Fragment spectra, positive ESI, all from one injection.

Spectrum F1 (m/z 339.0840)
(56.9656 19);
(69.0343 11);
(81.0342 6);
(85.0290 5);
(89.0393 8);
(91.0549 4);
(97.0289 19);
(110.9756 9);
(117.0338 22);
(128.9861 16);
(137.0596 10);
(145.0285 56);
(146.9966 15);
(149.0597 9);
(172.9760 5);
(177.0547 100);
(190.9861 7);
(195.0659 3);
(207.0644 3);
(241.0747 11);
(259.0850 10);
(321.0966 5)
By mass alone: 97.0289 C5H5O2+, 85.0290 C4H5O2+. Collision energy 27.5.

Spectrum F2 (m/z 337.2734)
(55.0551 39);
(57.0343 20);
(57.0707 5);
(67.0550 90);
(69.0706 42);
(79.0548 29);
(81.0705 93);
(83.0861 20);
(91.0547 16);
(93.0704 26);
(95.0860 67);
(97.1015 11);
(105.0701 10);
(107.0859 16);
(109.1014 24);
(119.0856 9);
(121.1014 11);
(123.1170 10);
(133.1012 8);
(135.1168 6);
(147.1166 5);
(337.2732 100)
Likely the lipid MG 18:2 (C21H38O4, [M+H-H2O]+). Confidence 0.70. Collision energy 27.5.
Peaks:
55.0551 = C4H7+
57.0343 = C3H5O+
57.0707 = C4H9+
67.0550 = C5H7+
69.0706 = C5H9+
79.0548 = C6H7+
81.0705 = C6H9+
83.0861 = C6H11+
91.0547 = C7H7+
93.0704 = C7H9+
95.0860 = C7H11+
97.1015 = C7H13+
105.0701 = C8H9+
107.0859 = C8H11+
109.1014 = C8H13+
119.0856 = C9H11+
121.1014 = C9H13+
123.1170 = C9H15+
133.1012 = C10H13+
135.1168 = C10H15+
147.1166 = C11H15+
337.2732 = precursor

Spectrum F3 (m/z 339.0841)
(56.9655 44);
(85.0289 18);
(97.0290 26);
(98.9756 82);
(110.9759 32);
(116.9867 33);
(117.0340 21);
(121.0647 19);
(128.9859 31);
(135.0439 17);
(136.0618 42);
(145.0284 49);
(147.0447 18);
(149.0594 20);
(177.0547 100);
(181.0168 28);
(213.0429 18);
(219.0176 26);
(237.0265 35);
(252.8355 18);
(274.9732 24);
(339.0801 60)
By mass alone: 136.0618 C5H6N5+, 121.0647 C8H9O+, 97.0290 C5H5O2+, 85.0289 C4H5O2+. Commonly read as 136.0618 (protonated adenine), though other structures fit. Collision energy 27.5.

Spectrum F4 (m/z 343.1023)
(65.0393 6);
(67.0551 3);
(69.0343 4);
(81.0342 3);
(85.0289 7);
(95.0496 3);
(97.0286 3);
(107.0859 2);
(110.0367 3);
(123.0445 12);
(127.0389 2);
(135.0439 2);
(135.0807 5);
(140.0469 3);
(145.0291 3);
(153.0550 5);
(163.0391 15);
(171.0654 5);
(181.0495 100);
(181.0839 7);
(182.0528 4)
[M+H-H2O]+ of C15H20O10; a weak lead is Benzoic acid + 1O, 2MeO, O-Hex, COc1cc(C(=O)OC2OC(CO)C(O)C(O)C2O)cc(OC)c1O or something close to it. Confidence 0.53. Collision energy 27.5.
Structure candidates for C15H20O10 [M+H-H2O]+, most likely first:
0.21 COc1cc(C(=O)OCC2OC(O)C(O)C(O)C2O)cc(OC)c1O
0.13 Benzoic acid + 1O, 2MeO, O-Hex, COc1cc(C(=O)OC2OC(CO)C(O)C(O)C2O)cc(OC)c1O
0.66 other
Peaks:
65.0393 = C5H5+
69.0343 = C4H5O+
85.0289 = C4H5O2+
123.0445 = C7H7O2+
135.0807 = C9H11O+
153.0550 = C8H9O3+
163.0391 = C9H7O3+
171.0654 = C8H11O4+
181.0495 = C9H9O4+

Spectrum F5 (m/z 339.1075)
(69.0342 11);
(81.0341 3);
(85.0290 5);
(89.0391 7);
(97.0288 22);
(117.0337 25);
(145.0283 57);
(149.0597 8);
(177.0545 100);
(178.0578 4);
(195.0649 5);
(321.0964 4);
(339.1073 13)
[M+H-H2O]+ of C16H20O9; a weak lead is HY-N2723, COc1cc(C=CC(=O)OCC2OC(O)C(O)C(O)C2O)ccc1O or something close to it. Class: Cinnamic acids and derivatives. Confidence 0.51. Collision energy 27.5.
Structure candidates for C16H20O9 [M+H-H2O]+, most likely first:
0.19 HY-N2723, COc1cc(C=CC(=O)OCC2OC(O)C(O)C(O)C2O)ccc1O
0.14 Feruloyl Hexoside, COc1cc(C=CC(=O)OC2OC(CO)C(O)C(O)C2O)ccc1O
0.67 other
Peaks:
69.0342 = C4H5O+
85.0290 = C4H5O2+
89.0391 = C7H5+
97.0288 = C5H5O2+
117.0337 = C8H5O+
145.0283 = C9H5O2+
149.0597 = C9H9O2+
177.0545 = C10H9O3+
195.0649 = C10H11O4+
339.1073 = precursor

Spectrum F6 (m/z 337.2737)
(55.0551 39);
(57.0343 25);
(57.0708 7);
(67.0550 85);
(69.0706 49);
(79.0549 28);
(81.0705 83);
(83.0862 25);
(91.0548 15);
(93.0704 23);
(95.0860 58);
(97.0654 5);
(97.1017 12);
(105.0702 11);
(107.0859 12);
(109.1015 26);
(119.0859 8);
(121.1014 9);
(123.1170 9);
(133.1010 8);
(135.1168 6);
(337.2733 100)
Likely the lipid MG 18:2 (C21H38O4, [M+H-H2O]+). Confidence 0.70. Collision energy 27.5.
Peaks:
55.0551 = C4H7+
57.0343 = C3H5O+
57.0708 = C4H9+
67.0550 = C5H7+
69.0706 = C5H9+
79.0549 = C6H7+
81.0705 = C6H9+
83.0862 = C6H11+
91.0548 = C7H7+
93.0704 = C7H9+
95.0860 = C7H11+
97.0654 = C6H9O+
97.1017 = C7H13+
105.0702 = C8H9+
107.0859 = C8H11+
109.1015 = C8H13+
119.0859 = C9H11+
121.1014 = C9H13+
123.1170 = C9H15+
133.1010 = C10H13+
135.1168 = C10H15+
337.2733 = precursor

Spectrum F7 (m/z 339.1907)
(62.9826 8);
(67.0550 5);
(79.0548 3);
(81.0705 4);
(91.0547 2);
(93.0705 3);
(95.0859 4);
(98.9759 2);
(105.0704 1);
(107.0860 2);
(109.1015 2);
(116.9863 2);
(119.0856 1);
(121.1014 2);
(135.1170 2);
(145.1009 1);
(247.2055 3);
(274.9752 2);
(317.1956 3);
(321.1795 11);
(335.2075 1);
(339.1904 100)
Precursor loses H2O to 321.1795. By mass alone: 145.1009 C11H13+, 135.1170 C10H15+, 121.1014 C9H13+, 119.0856 C9H11+, 109.1015 C8H13+, 107.0860 C8H11+, 105.0704 C8H9+, 95.0859 C7H11+, 93.0705 C7H9+, 91.0547 C7H7+, 81.0705 C6H9+, 79.0548 C6H7+. Commonly read as 91.0547 (benzyl or tropylium), though other structures fit. Collision energy 27.5.

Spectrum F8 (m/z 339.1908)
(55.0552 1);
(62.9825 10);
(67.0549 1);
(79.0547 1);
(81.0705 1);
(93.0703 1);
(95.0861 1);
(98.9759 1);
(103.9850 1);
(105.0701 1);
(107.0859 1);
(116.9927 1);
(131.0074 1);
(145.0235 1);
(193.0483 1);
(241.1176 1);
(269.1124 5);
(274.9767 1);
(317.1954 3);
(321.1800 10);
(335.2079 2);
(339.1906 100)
Precursor loses H2O to 321.1800. By mass alone: 107.0859 C8H11+, 105.0701 C8H9+, 95.0861 C7H11+, 93.0703 C7H9+, 81.0705 C6H9+, 79.0547 C6H7+. Collision energy 27.5.

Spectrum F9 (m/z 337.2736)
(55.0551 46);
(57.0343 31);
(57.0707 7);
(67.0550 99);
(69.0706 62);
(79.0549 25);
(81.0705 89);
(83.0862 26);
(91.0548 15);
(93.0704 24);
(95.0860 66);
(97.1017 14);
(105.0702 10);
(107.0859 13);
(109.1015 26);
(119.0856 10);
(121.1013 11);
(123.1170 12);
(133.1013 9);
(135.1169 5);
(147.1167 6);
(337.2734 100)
Likely the lipid MG 18:2 (C21H38O4, [M+H-H2O]+). Confidence 0.70. Collision energy 27.5.
Peaks:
55.0551 = C4H7+
57.0343 = C3H5O+
57.0707 = C4H9+
67.0550 = C5H7+
69.0706 = C5H9+
79.0549 = C6H7+
81.0705 = C6H9+
83.0862 = C6H11+
91.0548 = C7H7+
93.0704 = C7H9+
95.0860 = C7H11+
97.1017 = C7H13+
105.0702 = C8H9+
107.0859 = C8H11+
109.1015 = C8H13+
119.0856 = C9H11+
121.1013 = C9H13+
123.1170 = C9H15+
133.1013 = C10H13+
135.1169 = C10H15+
147.1167 = C11H15+
337.2734 = precursor

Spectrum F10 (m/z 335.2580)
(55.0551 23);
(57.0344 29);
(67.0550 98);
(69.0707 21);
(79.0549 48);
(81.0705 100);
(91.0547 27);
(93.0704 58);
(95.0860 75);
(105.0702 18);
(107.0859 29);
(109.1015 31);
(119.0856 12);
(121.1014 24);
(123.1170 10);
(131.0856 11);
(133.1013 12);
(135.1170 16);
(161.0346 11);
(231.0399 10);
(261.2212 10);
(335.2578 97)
A weak lead: MG 18:3, C21H36O4, [M+H-H2O]+. Confidence 0.60. Collision energy 27.5.
Peaks:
55.0551 = C4H7+
57.0344 = C3H5O+
67.0550 = C5H7+
69.0707 = C5H9+
79.0549 = C6H7+
81.0705 = C6H9+
91.0547 = C7H7+
93.0704 = C7H9+
95.0860 = C7H11+
105.0702 = C8H9+
107.0859 = C8H11+
109.1015 = C8H13+
119.0856 = C9H11+
121.1014 = C9H13+
123.1170 = C9H15+
131.0856 = C10H11+
133.1013 = C10H13+
135.1170 = C10H15+
261.2212 = C18H29O+ (loss of C3H6O2)
335.2578 = precursor

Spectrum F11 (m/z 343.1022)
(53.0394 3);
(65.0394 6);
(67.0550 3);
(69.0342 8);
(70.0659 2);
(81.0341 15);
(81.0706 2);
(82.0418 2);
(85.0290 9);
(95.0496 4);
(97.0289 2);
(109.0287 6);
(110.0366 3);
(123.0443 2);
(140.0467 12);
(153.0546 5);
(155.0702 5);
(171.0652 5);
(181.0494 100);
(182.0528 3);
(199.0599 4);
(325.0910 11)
[M+H-H2O]+ of C15H20O10; a weak lead is COc1cc(C(=O)OCC2OC(O)C(O)C(O)C2O)cc(OC)c1O or something close to it. Confidence 0.57. Collision energy 27.5.
Structure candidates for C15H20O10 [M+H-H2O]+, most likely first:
0.57 COc1cc(C(=O)OCC2OC(O)C(O)C(O)C2O)cc(OC)c1O
0.05 Benzoic acid + 1O, 2MeO, O-Hex, COc1cc(C(=O)OC2OC(CO)C(O)C(O)C2O)cc(OC)c1O
0.38 other
Peaks:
65.0394 = C5H5+
69.0342 = C4H5O+
81.0341 = C5H5O+
85.0290 = C4H5O2+
109.0287 = C6H5O2+
140.0467 = C7H8O3+•
153.0546 = C8H9O3+
155.0702 = C8H11O3+
171.0652 = C8H11O4+
181.0494 = C9H9O4+
199.0599 = C9H11O5+

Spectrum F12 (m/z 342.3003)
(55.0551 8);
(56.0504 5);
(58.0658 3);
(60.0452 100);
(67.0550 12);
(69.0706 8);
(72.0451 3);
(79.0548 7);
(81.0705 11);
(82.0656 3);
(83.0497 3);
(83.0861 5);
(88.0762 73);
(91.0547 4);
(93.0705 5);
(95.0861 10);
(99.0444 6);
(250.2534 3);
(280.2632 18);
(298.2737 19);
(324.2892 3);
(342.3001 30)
Ion formula probably C20H40NO3+. Confidence 0.81. Collision energy 27.5.
Peaks:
55.0551 = C4H7+
56.0504 = C3H6N+
60.0452 = C2H6NO+
67.0550 = C5H7+
69.0706 = C5H9+
79.0548 = C6H7+
81.0705 = C6H9+
83.0861 = C6H11+
88.0762 = C4H10NO+
93.0705 = C7H9+
95.0861 = C7H11+
99.0444 = C5H7O2+
280.2632 = C18H34NO+ (loss of C2H6O2)
298.2737 = C18H36NO2+ (loss of C2H4O)
342.3001 = precursor

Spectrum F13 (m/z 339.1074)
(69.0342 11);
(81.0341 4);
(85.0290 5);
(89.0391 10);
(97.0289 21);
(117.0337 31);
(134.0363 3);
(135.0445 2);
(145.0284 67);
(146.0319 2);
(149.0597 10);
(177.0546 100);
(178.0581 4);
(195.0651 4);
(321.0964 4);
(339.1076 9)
[M+H-H2O]+ of C16H20O9; a weak lead is HY-N2723, COc1cc(C=CC(=O)OCC2OC(O)C(O)C(O)C2O)ccc1O or something close to it. Confidence 0.51. Collision energy 27.5.
Structure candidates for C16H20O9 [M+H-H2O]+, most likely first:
0.19 HY-N2723, COc1cc(C=CC(=O)OCC2OC(O)C(O)C(O)C2O)ccc1O
0.14 Feruloyl Hexoside, COc1cc(C=CC(=O)OC2OC(CO)C(O)C(O)C2O)ccc1O
0.67 other
Peaks:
69.0342 = C4H5O+
81.0341 = C5H5O+
85.0290 = C4H5O2+
89.0391 = C7H5+
97.0289 = C5H5O2+
117.0337 = C8H5O+
145.0284 = C9H5O2+
149.0597 = C9H9O2+
177.0546 = C10H9O3+
195.0651 = C10H11O4+
321.0964 = C16H17O7+ (loss of H2O)
339.1076 = precursor

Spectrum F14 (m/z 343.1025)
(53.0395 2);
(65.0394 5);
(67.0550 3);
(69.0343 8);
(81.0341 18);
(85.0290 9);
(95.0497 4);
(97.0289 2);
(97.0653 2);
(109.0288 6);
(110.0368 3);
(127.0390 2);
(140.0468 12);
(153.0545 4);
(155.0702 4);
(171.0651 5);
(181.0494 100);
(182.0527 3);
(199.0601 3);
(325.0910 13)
[M+H-H2O]+ of C15H20O10; a weak lead is COc1cc(C(=O)OCC2OC(O)C(O)C(O)C2O)cc(OC)c1O or something close to it. Confidence 0.58. Collision energy 27.5.
Structure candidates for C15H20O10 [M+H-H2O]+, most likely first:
0.58 COc1cc(C(=O)OCC2OC(O)C(O)C(O)C2O)cc(OC)c1O
0.05 Benzoic acid + 1O, 2MeO, O-Hex, COc1cc(C(=O)OC2OC(CO)C(O)C(O)C2O)cc(OC)c1O
0.37 other
Peaks:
65.0394 = C5H5+
69.0343 = C4H5O+
81.0341 = C5H5O+
85.0290 = C4H5O2+
95.0497 = C6H7O+
109.0288 = C6H5O2+
140.0468 = C7H8O3+•
171.0651 = C8H11O4+
181.0494 = C9H9O4+

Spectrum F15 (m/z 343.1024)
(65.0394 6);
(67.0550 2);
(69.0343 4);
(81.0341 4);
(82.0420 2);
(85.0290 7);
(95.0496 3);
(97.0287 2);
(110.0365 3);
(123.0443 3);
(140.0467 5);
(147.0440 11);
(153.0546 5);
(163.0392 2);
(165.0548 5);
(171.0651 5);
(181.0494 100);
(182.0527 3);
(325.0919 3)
[M+H-H2O]+ of C15H20O10; a weak lead is COc1cc(C(=O)OCC2OC(O)C(O)C(O)C2O)cc(OC)c1O or something close to it. Confidence 0.56. Collision energy 27.5.
Structure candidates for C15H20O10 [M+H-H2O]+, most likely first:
0.56 COc1cc(C(=O)OCC2OC(O)C(O)C(O)C2O)cc(OC)c1O
0.05 Benzoic acid + 1O, 2MeO, O-Hex, COc1cc(C(=O)OC2OC(CO)C(O)C(O)C2O)cc(OC)c1O
0.39 other
Peaks:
65.0394 = C5H5+
81.0341 = C5H5O+
85.0290 = C4H5O2+
147.0440 = C9H7O2+
153.0546 = C8H9O3+
165.0548 = C9H9O3+
171.0651 = C8H11O4+
181.0494 = C9H9O4+

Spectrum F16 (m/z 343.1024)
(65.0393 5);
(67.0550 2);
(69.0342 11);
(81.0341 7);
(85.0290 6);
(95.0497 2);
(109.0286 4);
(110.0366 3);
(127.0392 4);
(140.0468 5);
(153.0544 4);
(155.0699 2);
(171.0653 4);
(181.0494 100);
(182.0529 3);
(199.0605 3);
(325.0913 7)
[M+H-H2O]+ of C15H20O10; a weak lead is COc1cc(C(=O)OCC2OC(O)C(O)C(O)C2O)cc(OC)c1O or something close to it. Class: Tannins. Confidence 0.57. Collision energy 27.5.
Structure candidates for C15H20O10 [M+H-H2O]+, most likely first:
0.57 COc1cc(C(=O)OCC2OC(O)C(O)C(O)C2O)cc(OC)c1O
0.05 Benzoic acid + 1O, 2MeO, O-Hex, COc1cc(C(=O)OC2OC(CO)C(O)C(O)C2O)cc(OC)c1O
0.38 other
Peaks:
65.0393 = C5H5+
69.0342 = C4H5O+
81.0341 = C5H5O+
85.0290 = C4H5O2+
153.0544 = C8H9O3+
171.0653 = C8H11O4+
181.0494 = C9H9O4+
325.0913 = C15H17O8+ (loss of H2O)

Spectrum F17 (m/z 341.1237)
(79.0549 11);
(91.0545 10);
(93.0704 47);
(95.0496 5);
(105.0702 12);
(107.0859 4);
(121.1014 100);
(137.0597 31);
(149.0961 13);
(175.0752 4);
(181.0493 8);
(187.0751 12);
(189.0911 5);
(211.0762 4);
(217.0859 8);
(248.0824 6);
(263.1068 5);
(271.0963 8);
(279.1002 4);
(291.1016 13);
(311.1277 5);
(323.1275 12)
Ion formula probably C16H21O8+. Confidence 0.79. Collision energy 27.5.
Peaks:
79.0549 = C6H7+
91.0545 = C7H7+
93.0704 = C7H9+
95.0496 = C6H7O+
105.0702 = C8H9+
107.0859 = C8H11+
121.1014 = C9H13+
137.0597 = C8H9O2+
149.0961 = C10H13O+
175.0752 = C11H11O2+
181.0493 = C9H9O4+
187.0751 = C12H11O2+
189.0911 = C12H13O2+
211.0762 = C14H11O2+
217.0859 = C13H13O3+

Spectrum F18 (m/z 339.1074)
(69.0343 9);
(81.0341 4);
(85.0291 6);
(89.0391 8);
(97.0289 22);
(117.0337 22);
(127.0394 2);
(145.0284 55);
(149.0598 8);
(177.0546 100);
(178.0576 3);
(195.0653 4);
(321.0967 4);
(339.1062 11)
[M+H-H2O]+ of C16H20O9; a weak lead is HY-N2723, COc1cc(C=CC(=O)OCC2OC(O)C(O)C(O)C2O)ccc1O or something close to it. Confidence 0.51. Collision energy 27.5.
Structure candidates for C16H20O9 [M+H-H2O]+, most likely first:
0.19 HY-N2723, COc1cc(C=CC(=O)OCC2OC(O)C(O)C(O)C2O)ccc1O
0.14 Feruloyl Hexoside, COc1cc(C=CC(=O)OC2OC(CO)C(O)C(O)C2O)ccc1O
0.67 other
Peaks:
69.0343 = C4H5O+
81.0341 = C5H5O+
85.0291 = C4H5O2+
89.0391 = C7H5+
97.0289 = C5H5O2+
117.0337 = C8H5O+
145.0284 = C9H5O2+
149.0598 = C9H9O2+
177.0546 = C10H9O3+
339.1062 = precursor

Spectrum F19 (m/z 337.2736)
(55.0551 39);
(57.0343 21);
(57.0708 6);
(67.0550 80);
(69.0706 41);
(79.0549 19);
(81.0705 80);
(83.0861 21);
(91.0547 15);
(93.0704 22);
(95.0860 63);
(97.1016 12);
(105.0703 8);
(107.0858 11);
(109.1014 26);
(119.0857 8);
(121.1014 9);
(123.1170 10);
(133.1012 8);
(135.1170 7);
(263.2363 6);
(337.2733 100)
Likely the lipid MG 18:2 (C21H38O4, [M+H-H2O]+). Confidence 0.70. Collision energy 27.5.
Peaks:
55.0551 = C4H7+
57.0343 = C3H5O+
57.0708 = C4H9+
67.0550 = C5H7+
69.0706 = C5H9+
79.0549 = C6H7+
81.0705 = C6H9+
83.0861 = C6H11+
91.0547 = C7H7+
93.0704 = C7H9+
95.0860 = C7H11+
97.1016 = C7H13+
105.0703 = C8H9+
107.0858 = C8H11+
109.1014 = C8H13+
119.0857 = C9H11+
121.1014 = C9H13+
123.1170 = C9H15+
133.1012 = C10H13+
135.1170 = C10H15+
337.2733 = precursor

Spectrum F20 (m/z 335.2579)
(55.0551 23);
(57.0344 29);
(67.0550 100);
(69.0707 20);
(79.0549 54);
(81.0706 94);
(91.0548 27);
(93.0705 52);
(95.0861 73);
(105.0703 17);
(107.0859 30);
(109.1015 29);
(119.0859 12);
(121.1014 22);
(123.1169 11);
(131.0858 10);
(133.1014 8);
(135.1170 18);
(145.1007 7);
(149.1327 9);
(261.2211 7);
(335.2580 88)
A weak lead: MG 18:3, C21H36O4, [M+H-H2O]+. Confidence 0.60. Collision energy 27.5.
Peaks:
55.0551 = C4H7+
57.0344 = C3H5O+
67.0550 = C5H7+
69.0707 = C5H9+
79.0549 = C6H7+
81.0706 = C6H9+
91.0548 = C7H7+
93.0705 = C7H9+
95.0861 = C7H11+
105.0703 = C8H9+
107.0859 = C8H11+
109.1015 = C8H13+
119.0859 = C9H11+
121.1014 = C9H13+
123.1169 = C9H15+
131.0858 = C10H11+
133.1014 = C10H13+
135.1170 = C10H15+
145.1007 = C11H13+
149.1327 = C11H17+
261.2211 = C18H29O+ (loss of C3H6O2)
335.2580 = precursor

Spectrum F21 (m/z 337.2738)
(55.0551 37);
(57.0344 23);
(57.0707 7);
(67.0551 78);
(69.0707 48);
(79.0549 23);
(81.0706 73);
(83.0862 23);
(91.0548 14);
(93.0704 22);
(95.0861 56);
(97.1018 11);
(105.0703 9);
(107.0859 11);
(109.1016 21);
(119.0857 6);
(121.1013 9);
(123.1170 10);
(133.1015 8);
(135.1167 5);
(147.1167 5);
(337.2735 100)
Likely the lipid MG 18:2 (C21H38O4, [M+H-H2O]+). Confidence 0.70. Collision energy 27.5.
Peaks:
55.0551 = C4H7+
57.0344 = C3H5O+
57.0707 = C4H9+
67.0551 = C5H7+
69.0707 = C5H9+
79.0549 = C6H7+
81.0706 = C6H9+
83.0862 = C6H11+
91.0548 = C7H7+
93.0704 = C7H9+
95.0861 = C7H11+
97.1018 = C7H13+
105.0703 = C8H9+
107.0859 = C8H11+
109.1016 = C8H13+
119.0857 = C9H11+
121.1013 = C9H13+
123.1170 = C9H15+
133.1015 = C10H13+
135.1167 = C10H15+
147.1167 = C11H15+
337.2735 = precursor

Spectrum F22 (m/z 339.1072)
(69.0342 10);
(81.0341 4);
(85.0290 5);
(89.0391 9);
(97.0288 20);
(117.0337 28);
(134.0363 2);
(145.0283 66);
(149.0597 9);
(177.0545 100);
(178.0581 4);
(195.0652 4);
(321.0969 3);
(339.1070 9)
[M+H-H2O]+ of C16H20O9; a weak lead is HY-N2723, COc1cc(C=CC(=O)OCC2OC(O)C(O)C(O)C2O)ccc1O or something close to it. Class: Cinnamic acids and derivatives. Confidence 0.51. Collision energy 27.5.
Structure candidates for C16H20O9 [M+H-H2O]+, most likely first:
0.19 HY-N2723, COc1cc(C=CC(=O)OCC2OC(O)C(O)C(O)C2O)ccc1O
0.14 Feruloyl Hexoside, COc1cc(C=CC(=O)OC2OC(CO)C(O)C(O)C2O)ccc1O
0.67 other
Peaks:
69.0342 = C4H5O+
85.0290 = C4H5O2+
89.0391 = C7H5+
97.0288 = C5H5O2+
117.0337 = C8H5O+
145.0283 = C9H5O2+
149.0597 = C9H9O2+
177.0545 = C10H9O3+
195.0652 = C10H11O4+
339.1070 = precursor

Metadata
Source given for the study: Leonurus japonicus
MS platform: Q Exactive
Title: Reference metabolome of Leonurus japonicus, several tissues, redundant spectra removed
